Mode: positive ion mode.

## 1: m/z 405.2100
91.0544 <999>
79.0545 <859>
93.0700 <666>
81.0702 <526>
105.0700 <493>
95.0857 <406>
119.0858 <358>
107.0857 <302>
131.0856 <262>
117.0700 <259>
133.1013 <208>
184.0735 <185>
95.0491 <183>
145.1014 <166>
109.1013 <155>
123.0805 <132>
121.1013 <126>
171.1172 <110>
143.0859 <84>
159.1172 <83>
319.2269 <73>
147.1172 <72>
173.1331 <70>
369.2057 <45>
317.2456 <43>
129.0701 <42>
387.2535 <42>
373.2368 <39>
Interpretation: Ranked ion formulas (unconfirmed): C23H33O4S+ 0.85. Assuming C23H33O4S+: peaks explained: 369.2057 C23H29O4+, 319.2269 C20H31O3+, 173.1331 C13H17+, 171.1172 C13H15+, 159.1172 C12H15+, 147.1172 C11H15+, 145.1014 C11H13+, 143.0859 C11H11+, 133.1013 C10H13+, 131.0856 C10H11+, 129.0701 C10H9+, 123.0805 C8H11O+, 121.1013 C9H13+, 119.0858 C9H11+, 117.0700 C9H9+, 109.1013 C8H13+, 107.0857 C8H11+, 105.0700 C8H9+, 95.0857 C7H11+, 95.0491 C6H7O+, 93.0700 C7H9+, 91.0544 C7H7+, 81.0702 C6H9+, 79.0545 C6H7+. Retention time: 612 s.

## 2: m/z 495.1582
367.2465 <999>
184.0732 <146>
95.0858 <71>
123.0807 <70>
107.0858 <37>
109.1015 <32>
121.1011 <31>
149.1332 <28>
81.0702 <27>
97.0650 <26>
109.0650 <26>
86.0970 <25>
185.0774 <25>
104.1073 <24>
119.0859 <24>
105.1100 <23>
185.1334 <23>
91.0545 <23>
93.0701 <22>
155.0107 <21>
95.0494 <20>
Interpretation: Low-mass fragments fit 123.0807 C8H11O+, 95.0858 C7H11+. Retention time: 617 s.

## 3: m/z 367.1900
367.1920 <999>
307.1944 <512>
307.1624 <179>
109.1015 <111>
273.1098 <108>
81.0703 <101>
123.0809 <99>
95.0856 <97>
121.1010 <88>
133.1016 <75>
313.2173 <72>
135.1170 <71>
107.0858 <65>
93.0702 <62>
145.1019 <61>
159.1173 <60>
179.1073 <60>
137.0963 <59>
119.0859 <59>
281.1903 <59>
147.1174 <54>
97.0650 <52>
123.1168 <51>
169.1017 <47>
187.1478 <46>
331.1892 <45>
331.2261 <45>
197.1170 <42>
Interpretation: Neutral losses: C3H2O3 to 281.1903. Low-mass fragments fit 169.1017 C13H13+, 159.1173 C12H15+, 147.1174 C11H15+, 145.1019 C11H13+, 137.0963 C9H13O+, 135.1170 C10H15+, 133.1016 C10H13+, 123.1168 C9H15+, 123.0809 C8H11O+, 121.1010 C9H13+, 119.0859 C9H11+, 109.1015 C8H13+, 107.0858 C8H11+, 97.0650 C6H9O+, 95.0856 C7H11+, 93.0702 C7H9+, 81.0703 C6H9+. Retention time: 612 s.

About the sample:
Organism or sample type: Pseudo-nitzschia multiseries
Mass spectrometer: Q-Exactive
Extract: unfiltered
Material: culture dissolved organic matter
Data set: Pseudonitzschia Metabolomes
